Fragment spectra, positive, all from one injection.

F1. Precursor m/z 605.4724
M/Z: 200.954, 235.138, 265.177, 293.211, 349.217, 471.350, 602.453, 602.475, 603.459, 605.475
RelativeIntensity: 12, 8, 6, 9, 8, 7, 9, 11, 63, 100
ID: Best ion formula, uncertain: C37H65O6+. This scan alone may not settle the call. RT 543 s.

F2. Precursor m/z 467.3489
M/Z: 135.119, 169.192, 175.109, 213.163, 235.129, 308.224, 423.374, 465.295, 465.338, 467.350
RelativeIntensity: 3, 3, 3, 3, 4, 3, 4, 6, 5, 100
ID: Best ion formula, uncertain: C26H47N2O5+. Another ion of the same compound would help confirm this. RT 527 s.

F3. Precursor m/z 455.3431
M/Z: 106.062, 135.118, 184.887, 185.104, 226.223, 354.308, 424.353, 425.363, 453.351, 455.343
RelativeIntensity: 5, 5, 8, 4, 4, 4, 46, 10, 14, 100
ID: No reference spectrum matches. Formula: undetermined. By mass alone: 135.118 C10H15+. RT 527 s.

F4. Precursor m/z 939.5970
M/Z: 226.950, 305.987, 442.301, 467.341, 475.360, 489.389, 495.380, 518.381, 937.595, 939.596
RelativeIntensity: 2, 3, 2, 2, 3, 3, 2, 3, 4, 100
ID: Best ion formula, uncertain: C51H88O13P+. This scan alone may not settle the call. RT 517 s.

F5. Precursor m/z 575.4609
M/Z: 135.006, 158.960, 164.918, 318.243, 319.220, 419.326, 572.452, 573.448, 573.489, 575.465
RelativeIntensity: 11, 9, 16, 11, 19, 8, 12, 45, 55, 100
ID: Best ion formula, uncertain: C36H63O5+. This scan alone may not settle the call. RT 550 s.

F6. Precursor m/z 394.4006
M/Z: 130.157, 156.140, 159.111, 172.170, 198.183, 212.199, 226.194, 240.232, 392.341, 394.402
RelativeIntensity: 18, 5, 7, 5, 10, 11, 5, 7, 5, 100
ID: Best ion formula, uncertain: C26H52NO+. This scan alone may not settle the call. RT 538 s.

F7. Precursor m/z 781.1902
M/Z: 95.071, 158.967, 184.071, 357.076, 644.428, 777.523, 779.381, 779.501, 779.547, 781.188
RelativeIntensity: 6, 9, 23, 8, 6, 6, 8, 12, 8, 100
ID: Likely siloxane background ion. This scan alone may not settle the call. RT 536 s.

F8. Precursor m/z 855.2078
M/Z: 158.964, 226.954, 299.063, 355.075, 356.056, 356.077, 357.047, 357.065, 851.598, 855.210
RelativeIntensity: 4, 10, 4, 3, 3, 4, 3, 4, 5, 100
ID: Best ion formula, uncertain: C42H40NaO18+. This scan alone may not settle the call. RT 556 s.

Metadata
Source given for the study: animalia
Instrument: maXis
Preparation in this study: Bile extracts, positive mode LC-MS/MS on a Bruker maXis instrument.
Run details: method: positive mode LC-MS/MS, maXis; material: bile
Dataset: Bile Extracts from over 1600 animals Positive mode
